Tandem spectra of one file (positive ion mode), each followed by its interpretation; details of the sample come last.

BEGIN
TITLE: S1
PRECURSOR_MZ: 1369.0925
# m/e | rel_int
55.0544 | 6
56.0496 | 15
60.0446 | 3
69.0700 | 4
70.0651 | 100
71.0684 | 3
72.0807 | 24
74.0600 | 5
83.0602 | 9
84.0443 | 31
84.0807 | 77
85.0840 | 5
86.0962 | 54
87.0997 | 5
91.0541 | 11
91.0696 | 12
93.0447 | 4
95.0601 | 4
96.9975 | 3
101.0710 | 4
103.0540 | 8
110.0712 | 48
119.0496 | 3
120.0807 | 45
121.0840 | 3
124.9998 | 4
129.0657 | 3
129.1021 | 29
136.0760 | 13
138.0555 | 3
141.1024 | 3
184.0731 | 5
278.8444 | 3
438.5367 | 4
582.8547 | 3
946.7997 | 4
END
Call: Fragments with one fitting formula: 136.0760 C8H10NO+, 129.1021 C6H13N2O+, 120.0807 C8H10N+, 110.0712 C5H8N3+, 103.0540 C8H7+, 91.0541 C7H7+, 86.0962 C5H12N+, 84.0807 C5H10N+, 84.0443 C4H6NO+, 83.0602 C4H7N2+, 74.0600 C3H8NO+, 72.0807 C4H10N+, 70.0651 C4H8N+, 56.0496 C3H6N+, 55.0544 C4H7+. Possible markers: 120.0807 (phenylalanine immonium), 110.0712 (histidine immonium), 84.0807 (lysine or pipecolate immonium). Retention 5.3 min.

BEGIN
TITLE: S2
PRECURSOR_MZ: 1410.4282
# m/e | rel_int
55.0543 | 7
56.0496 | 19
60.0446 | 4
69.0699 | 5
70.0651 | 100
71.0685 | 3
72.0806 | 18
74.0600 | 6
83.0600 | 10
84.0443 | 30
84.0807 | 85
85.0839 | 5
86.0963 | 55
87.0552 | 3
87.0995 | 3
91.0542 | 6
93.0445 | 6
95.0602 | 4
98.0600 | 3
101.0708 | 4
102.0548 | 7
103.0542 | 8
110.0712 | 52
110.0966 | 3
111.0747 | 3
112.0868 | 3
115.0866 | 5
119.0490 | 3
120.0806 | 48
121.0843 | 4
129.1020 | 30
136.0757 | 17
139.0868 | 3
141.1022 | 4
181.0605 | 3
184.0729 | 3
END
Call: Fragments with one fitting formula: 136.0757 C8H10NO+, 129.1020 C6H13N2O+, 120.0806 C8H10N+, 115.0866 C5H11N2O+, 110.0712 C5H8N3+, 103.0542 C8H7+, 102.0548 C4H8NO2+, 93.0445 C5H5N2+, 91.0542 C7H7+, 86.0963 C5H12N+, 84.0807 C5H10N+, 84.0443 C4H6NO+, 83.0600 C4H7N2+, 74.0600 C3H8NO+, 72.0806 C4H10N+, 70.0651 C4H8N+, 69.0699 C5H9+, 56.0496 C3H6N+, 55.0543 C4H7+. Possible markers: 136.0757 (tyrosine immonium), 120.0806 (phenylalanine immonium), 110.0712 (histidine immonium). Retention 5.3 min.

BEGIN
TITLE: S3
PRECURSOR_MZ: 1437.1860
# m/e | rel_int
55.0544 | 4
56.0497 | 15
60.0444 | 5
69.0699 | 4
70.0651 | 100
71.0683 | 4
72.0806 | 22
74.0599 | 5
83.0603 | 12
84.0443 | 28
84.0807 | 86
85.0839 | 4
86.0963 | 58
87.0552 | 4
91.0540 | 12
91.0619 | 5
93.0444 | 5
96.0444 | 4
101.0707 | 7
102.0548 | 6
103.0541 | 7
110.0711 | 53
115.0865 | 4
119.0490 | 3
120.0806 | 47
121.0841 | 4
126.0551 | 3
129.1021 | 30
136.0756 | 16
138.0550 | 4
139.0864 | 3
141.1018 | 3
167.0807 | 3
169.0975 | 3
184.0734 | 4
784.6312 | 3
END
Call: Fragments with one fitting formula: 136.0756 C8H10NO+, 129.1021 C6H13N2O+, 120.0806 C8H10N+, 110.0711 C5H8N3+, 103.0541 C8H7+, 102.0548 C4H8NO2+, 101.0707 C4H9N2O+, 93.0444 C5H5N2+, 91.0540 C7H7+, 86.0963 C5H12N+, 84.0807 C5H10N+, 84.0443 C4H6NO+, 83.0603 C4H7N2+, 72.0806 C4H10N+, 70.0651 C4H8N+, 56.0497 C3H6N+. Possible markers: 136.0756 (tyrosine immonium), 120.0806 (phenylalanine immonium), 110.0711 (histidine immonium). Retention 5.3 min.

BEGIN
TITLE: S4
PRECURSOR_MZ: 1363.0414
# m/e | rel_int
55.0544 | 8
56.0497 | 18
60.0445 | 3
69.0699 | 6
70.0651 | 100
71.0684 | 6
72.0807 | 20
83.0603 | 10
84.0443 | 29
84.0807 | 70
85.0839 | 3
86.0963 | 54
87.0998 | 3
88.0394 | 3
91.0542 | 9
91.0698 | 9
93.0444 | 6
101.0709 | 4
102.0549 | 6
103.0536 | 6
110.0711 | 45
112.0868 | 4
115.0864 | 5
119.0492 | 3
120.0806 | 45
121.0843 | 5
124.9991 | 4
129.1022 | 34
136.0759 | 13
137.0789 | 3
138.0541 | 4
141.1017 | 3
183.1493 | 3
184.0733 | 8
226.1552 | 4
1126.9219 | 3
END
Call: Fragments with one fitting formula: 136.0759 C8H10NO+, 129.1022 C6H13N2O+, 120.0806 C8H10N+, 115.0864 C5H11N2O+, 110.0711 C5H8N3+, 103.0536 C8H7+, 102.0549 C4H8NO2+, 93.0444 C5H5N2+, 91.0542 C7H7+, 86.0963 C5H12N+, 84.0807 C5H10N+, 84.0443 C4H6NO+, 83.0603 C4H7N2+, 72.0807 C4H10N+, 70.0651 C4H8N+, 69.0699 C5H9+, 56.0497 C3H6N+, 55.0544 C4H7+. Possible markers: 120.0806 (phenylalanine immonium), 110.0711 (histidine immonium), 84.0807 (lysine or pipecolate immonium). Retention 5.3 min.

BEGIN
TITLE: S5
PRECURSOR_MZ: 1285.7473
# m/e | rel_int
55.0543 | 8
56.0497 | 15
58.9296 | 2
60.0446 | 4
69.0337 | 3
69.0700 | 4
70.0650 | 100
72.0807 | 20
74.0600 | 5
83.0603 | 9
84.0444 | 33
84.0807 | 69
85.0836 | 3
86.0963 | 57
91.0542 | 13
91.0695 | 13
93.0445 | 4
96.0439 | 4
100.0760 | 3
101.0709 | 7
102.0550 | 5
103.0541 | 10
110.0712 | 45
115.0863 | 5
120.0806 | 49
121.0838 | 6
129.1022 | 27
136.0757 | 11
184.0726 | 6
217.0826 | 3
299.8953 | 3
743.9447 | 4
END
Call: Fragments with one fitting formula: 136.0757 C8H10NO+, 129.1022 C6H13N2O+, 120.0806 C8H10N+, 115.0863 C5H11N2O+, 110.0712 C5H8N3+, 103.0541 C8H7+, 101.0709 C4H9N2O+, 91.0542 C7H7+, 86.0963 C5H12N+, 84.0807 C5H10N+, 84.0444 C4H6NO+, 83.0603 C4H7N2+, 72.0807 C4H10N+, 70.0650 C4H8N+, 56.0497 C3H6N+, 55.0543 C4H7+. Possible markers: 120.0806 (phenylalanine immonium), 110.0712 (histidine immonium), 84.0807 (lysine or pipecolate immonium). Retention 5.2 min.

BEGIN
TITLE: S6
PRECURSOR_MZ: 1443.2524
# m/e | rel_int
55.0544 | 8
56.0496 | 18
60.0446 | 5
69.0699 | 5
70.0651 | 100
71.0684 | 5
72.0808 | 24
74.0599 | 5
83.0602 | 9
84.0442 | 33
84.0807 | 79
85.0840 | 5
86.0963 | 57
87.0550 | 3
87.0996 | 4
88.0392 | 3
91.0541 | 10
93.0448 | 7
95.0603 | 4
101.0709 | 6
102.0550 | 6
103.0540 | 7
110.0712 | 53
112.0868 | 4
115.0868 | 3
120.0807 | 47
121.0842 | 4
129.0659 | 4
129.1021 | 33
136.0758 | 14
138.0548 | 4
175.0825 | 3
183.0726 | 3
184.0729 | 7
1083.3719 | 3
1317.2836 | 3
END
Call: Fragments with one fitting formula: 136.0758 C8H10NO+, 129.1021 C6H13N2O+, 120.0807 C8H10N+, 110.0712 C5H8N3+, 103.0540 C8H7+, 102.0550 C4H8NO2+, 101.0709 C4H9N2O+, 93.0448 C5H5N2+, 91.0541 C7H7+, 86.0963 C5H12N+, 84.0807 C5H10N+, 84.0442 C4H6NO+, 83.0602 C4H7N2+, 74.0599 C3H8NO+, 72.0808 C4H10N+, 70.0651 C4H8N+, 60.0446 C2H6NO+, 56.0496 C3H6N+, 55.0544 C4H7+. Possible markers: 120.0807 (phenylalanine immonium), 110.0712 (histidine immonium), 84.0807 (lysine or pipecolate immonium). Retention 5.3 min.

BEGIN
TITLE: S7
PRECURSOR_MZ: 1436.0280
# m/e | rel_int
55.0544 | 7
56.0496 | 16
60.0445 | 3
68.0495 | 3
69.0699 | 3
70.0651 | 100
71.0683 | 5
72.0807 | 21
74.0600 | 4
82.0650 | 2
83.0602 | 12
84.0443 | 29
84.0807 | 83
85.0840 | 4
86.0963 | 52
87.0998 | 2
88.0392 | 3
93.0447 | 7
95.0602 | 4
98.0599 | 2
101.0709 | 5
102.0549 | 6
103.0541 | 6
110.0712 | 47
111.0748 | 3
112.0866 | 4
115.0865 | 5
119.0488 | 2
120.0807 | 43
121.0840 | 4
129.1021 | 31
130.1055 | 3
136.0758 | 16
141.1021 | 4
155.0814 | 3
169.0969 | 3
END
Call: Fragments with one fitting formula: 136.0758 C8H10NO+, 129.1021 C6H13N2O+, 120.0807 C8H10N+, 110.0712 C5H8N3+, 103.0541 C8H7+, 102.0549 C4H8NO2+, 93.0447 C5H5N2+, 86.0963 C5H12N+, 84.0807 C5H10N+, 84.0443 C4H6NO+, 83.0602 C4H7N2+, 72.0807 C4H10N+, 70.0651 C4H8N+, 56.0496 C3H6N+, 55.0544 C4H7+. Possible markers: 136.0758 (tyrosine immonium), 120.0807 (phenylalanine immonium), 110.0712 (histidine immonium). Retention 5.3 min.

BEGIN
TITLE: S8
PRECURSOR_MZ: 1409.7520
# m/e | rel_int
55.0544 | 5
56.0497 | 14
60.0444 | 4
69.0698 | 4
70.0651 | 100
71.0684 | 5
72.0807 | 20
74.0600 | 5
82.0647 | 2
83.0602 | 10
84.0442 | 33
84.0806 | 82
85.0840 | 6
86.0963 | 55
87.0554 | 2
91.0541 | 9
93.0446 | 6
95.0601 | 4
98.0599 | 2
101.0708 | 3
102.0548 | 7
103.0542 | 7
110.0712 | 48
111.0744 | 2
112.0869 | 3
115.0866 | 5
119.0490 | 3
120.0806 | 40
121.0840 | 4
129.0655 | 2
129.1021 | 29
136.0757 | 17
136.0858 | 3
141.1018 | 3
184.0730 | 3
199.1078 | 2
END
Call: Fragments with one fitting formula: 136.0757 C8H10NO+, 129.1021 C6H13N2O+, 120.0806 C8H10N+, 115.0866 C5H11N2O+, 110.0712 C5H8N3+, 103.0542 C8H7+, 102.0548 C4H8NO2+, 93.0446 C5H5N2+, 91.0541 C7H7+, 86.0963 C5H12N+, 84.0806 C5H10N+, 84.0442 C4H6NO+, 83.0602 C4H7N2+, 72.0807 C4H10N+, 70.0651 C4H8N+, 56.0497 C3H6N+. Possible markers: 136.0757 (tyrosine immonium), 120.0806 (phenylalanine immonium), 110.0712 (histidine immonium). Retention 5.3 min.

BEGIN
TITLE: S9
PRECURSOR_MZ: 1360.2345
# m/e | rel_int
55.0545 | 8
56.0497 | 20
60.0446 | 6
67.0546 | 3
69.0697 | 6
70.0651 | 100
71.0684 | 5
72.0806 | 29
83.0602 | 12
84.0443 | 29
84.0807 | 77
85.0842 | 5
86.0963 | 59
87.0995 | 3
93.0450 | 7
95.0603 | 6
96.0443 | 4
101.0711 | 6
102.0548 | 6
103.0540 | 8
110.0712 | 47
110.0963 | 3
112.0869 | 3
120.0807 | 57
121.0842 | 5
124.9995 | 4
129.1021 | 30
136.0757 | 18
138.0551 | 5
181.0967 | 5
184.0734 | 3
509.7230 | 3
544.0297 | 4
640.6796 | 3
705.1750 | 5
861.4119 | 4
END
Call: Fragments with one fitting formula: 138.0551 C7H8NO2+, 136.0757 C8H10NO+, 129.1021 C6H13N2O+, 120.0807 C8H10N+, 110.0712 C5H8N3+, 103.0540 C8H7+, 102.0548 C4H8NO2+, 101.0711 C4H9N2O+, 95.0603 C5H7N2+, 93.0450 C5H5N2+, 86.0963 C5H12N+, 84.0807 C5H10N+, 84.0443 C4H6NO+, 83.0602 C4H7N2+, 72.0806 C4H10N+, 70.0651 C4H8N+, 69.0697 C5H9+, 60.0446 C2H6NO+, 56.0497 C3H6N+, 55.0545 C4H7+. Possible markers: 136.0757 (tyrosine immonium), 120.0807 (phenylalanine immonium), 110.0712 (histidine immonium). Retention 5.3 min.

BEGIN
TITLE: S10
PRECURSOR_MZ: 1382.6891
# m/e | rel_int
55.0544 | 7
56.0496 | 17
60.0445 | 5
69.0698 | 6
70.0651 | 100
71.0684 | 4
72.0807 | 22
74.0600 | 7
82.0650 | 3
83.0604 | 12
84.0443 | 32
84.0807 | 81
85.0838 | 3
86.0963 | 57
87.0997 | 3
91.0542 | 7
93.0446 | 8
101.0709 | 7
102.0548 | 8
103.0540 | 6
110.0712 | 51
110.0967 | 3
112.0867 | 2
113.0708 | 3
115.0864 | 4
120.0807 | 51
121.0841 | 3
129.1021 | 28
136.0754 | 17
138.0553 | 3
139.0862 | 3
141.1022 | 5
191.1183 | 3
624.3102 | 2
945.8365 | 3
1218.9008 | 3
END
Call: Fragments with one fitting formula: 141.1022 C7H13N2O+, 136.0754 C8H10NO+, 129.1021 C6H13N2O+, 120.0807 C8H10N+, 110.0712 C5H8N3+, 103.0540 C8H7+, 102.0548 C4H8NO2+, 101.0709 C4H9N2O+, 93.0446 C5H5N2+, 91.0542 C7H7+, 86.0963 C5H12N+, 84.0807 C5H10N+, 84.0443 C4H6NO+, 83.0604 C4H7N2+, 74.0600 C3H8NO+, 72.0807 C4H10N+, 70.0651 C4H8N+, 69.0698 C5H9+, 56.0496 C3H6N+, 55.0544 C4H7+. Possible markers: 136.0754 (tyrosine immonium), 120.0807 (phenylalanine immonium), 110.0712 (histidine immonium). Retention 5.3 min.

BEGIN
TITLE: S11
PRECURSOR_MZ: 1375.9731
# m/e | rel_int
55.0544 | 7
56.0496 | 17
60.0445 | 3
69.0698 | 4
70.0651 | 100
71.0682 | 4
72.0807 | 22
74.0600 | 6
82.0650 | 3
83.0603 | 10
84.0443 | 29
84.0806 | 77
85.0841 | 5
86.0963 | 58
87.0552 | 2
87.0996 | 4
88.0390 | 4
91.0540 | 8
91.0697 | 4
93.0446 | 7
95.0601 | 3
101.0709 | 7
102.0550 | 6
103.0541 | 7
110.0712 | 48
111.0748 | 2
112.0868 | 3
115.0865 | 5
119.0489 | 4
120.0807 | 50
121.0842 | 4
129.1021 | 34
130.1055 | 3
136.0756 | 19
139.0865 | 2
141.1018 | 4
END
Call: Fragments with one fitting formula: 136.0756 C8H10NO+, 129.1021 C6H13N2O+, 120.0807 C8H10N+, 115.0865 C5H11N2O+, 110.0712 C5H8N3+, 103.0541 C8H7+, 102.0550 C4H8NO2+, 101.0709 C4H9N2O+, 93.0446 C5H5N2+, 91.0540 C7H7+, 86.0963 C5H12N+, 84.0806 C5H10N+, 84.0443 C4H6NO+, 83.0603 C4H7N2+, 74.0600 C3H8NO+, 72.0807 C4H10N+, 70.0651 C4H8N+, 56.0496 C3H6N+, 55.0544 C4H7+. Possible markers: 136.0756 (tyrosine immonium), 120.0807 (phenylalanine immonium), 110.0712 (histidine immonium). Retention 5.3 min.

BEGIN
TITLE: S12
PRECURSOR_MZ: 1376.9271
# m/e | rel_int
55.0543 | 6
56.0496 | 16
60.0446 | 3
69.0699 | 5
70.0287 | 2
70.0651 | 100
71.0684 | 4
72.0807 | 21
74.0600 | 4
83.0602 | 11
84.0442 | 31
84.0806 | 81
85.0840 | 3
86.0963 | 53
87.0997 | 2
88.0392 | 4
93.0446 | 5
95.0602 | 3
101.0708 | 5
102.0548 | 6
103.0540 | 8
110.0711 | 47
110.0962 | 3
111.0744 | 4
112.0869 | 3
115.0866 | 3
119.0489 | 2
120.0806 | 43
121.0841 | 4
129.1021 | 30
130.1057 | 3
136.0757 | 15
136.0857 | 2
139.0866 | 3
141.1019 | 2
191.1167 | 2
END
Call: Fragments with one fitting formula: 136.0757 C8H10NO+, 129.1021 C6H13N2O+, 120.0806 C8H10N+, 110.0711 C5H8N3+, 103.0540 C8H7+, 102.0548 C4H8NO2+, 93.0446 C5H5N2+, 86.0963 C5H12N+, 84.0806 C5H10N+, 84.0442 C4H6NO+, 83.0602 C4H7N2+, 72.0807 C4H10N+, 70.0651 C4H8N+, 56.0496 C3H6N+, 55.0543 C4H7+. Possible markers: 120.0806 (phenylalanine immonium), 110.0711 (histidine immonium), 84.0806 (lysine or pipecolate immonium). Retention 5.2 min.

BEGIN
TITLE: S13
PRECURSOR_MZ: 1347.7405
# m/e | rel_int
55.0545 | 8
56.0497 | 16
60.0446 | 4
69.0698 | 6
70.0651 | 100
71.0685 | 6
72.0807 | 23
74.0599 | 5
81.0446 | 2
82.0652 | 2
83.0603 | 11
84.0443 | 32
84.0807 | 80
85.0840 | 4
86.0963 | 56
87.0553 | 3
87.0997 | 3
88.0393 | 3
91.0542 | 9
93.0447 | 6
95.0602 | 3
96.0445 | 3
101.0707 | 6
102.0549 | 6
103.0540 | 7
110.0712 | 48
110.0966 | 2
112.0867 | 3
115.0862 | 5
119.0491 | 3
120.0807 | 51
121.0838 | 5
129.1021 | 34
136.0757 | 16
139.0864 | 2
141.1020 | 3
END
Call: Fragments with one fitting formula: 136.0757 C8H10NO+, 129.1021 C6H13N2O+, 120.0807 C8H10N+, 110.0712 C5H8N3+, 103.0540 C8H7+, 102.0549 C4H8NO2+, 101.0707 C4H9N2O+, 93.0447 C5H5N2+, 91.0542 C7H7+, 86.0963 C5H12N+, 84.0807 C5H10N+, 84.0443 C4H6NO+, 83.0603 C4H7N2+, 74.0599 C3H8NO+, 72.0807 C4H10N+, 70.0651 C4H8N+, 69.0698 C5H9+, 56.0497 C3H6N+, 55.0545 C4H7+. Possible markers: 136.0757 (tyrosine immonium), 120.0807 (phenylalanine immonium), 110.0712 (histidine immonium). Retention 5.3 min.

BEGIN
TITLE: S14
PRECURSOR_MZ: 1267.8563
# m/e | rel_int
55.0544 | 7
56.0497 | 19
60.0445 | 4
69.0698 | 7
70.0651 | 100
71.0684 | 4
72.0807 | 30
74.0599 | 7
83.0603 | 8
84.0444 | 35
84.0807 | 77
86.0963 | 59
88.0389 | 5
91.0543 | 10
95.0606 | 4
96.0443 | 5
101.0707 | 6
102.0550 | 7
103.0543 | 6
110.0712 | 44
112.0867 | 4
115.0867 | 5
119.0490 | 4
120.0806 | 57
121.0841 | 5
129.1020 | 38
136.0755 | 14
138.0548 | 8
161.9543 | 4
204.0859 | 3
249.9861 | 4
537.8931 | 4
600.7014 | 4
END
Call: Fragments with one fitting formula: 138.0548 C7H8NO2+, 136.0755 C8H10NO+, 129.1020 C6H13N2O+, 120.0806 C8H10N+, 115.0867 C5H11N2O+, 110.0712 C5H8N3+, 103.0543 C8H7+, 102.0550 C4H8NO2+, 101.0707 C4H9N2O+, 91.0543 C7H7+, 86.0963 C5H12N+, 84.0807 C5H10N+, 84.0444 C4H6NO+, 83.0603 C4H7N2+, 74.0599 C3H8NO+, 72.0807 C4H10N+, 70.0651 C4H8N+, 69.0698 C5H9+, 56.0497 C3H6N+, 55.0544 C4H7+. Possible markers: 120.0806 (phenylalanine immonium), 110.0712 (histidine immonium), 86.0963 (leucine or isoleucine immonium). Retention 5.3 min.

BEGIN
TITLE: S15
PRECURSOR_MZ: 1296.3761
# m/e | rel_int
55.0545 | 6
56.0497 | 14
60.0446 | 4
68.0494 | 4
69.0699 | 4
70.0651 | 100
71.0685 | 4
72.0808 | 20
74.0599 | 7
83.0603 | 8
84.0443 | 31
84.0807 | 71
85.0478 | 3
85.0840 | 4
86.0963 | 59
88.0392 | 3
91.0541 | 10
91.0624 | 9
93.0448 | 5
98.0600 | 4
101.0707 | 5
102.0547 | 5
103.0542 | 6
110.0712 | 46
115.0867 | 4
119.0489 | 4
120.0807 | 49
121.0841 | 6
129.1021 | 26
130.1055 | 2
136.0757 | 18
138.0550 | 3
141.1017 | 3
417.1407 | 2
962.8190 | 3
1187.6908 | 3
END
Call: Fragments with one fitting formula: 136.0757 C8H10NO+, 129.1021 C6H13N2O+, 120.0807 C8H10N+, 110.0712 C5H8N3+, 103.0542 C8H7+, 102.0547 C4H8NO2+, 101.0707 C4H9N2O+, 93.0448 C5H5N2+, 91.0541 C7H7+, 86.0963 C5H12N+, 84.0807 C5H10N+, 84.0443 C4H6NO+, 83.0603 C4H7N2+, 74.0599 C3H8NO+, 72.0808 C4H10N+, 70.0651 C4H8N+, 56.0497 C3H6N+, 55.0545 C4H7+. Possible markers: 136.0757 (tyrosine immonium), 120.0807 (phenylalanine immonium), 110.0712 (histidine immonium). Retention 5.3 min.

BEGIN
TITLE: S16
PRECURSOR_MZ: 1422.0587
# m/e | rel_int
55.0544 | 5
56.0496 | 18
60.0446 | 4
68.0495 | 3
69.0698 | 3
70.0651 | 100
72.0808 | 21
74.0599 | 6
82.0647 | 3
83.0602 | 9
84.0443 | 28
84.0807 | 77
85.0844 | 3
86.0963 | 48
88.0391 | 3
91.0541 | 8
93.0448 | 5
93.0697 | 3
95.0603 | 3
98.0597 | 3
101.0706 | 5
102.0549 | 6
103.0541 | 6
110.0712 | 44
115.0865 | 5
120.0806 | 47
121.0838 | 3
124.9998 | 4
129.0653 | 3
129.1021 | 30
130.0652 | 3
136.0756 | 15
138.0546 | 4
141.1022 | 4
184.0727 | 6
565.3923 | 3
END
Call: Fragments with one fitting formula: 136.0756 C8H10NO+, 129.1021 C6H13N2O+, 120.0806 C8H10N+, 110.0712 C5H8N3+, 103.0541 C8H7+, 102.0549 C4H8NO2+, 93.0448 C5H5N2+, 91.0541 C7H7+, 86.0963 C5H12N+, 84.0807 C5H10N+, 84.0443 C4H6NO+, 83.0602 C4H7N2+, 74.0599 C3H8NO+, 72.0808 C4H10N+, 70.0651 C4H8N+, 56.0496 C3H6N+, 55.0544 C4H7+. Possible markers: 136.0756 (tyrosine immonium), 120.0806 (phenylalanine immonium), 110.0712 (histidine immonium). Retention 5.3 min.

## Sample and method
Organism: Mus musculus
MS platform: Q Exactive
Run details: extract: 70% methanol; material: blood serum
Dataset: BAAT knockout mouse metabolome
Tags: Mouse, bile acid, BAAT
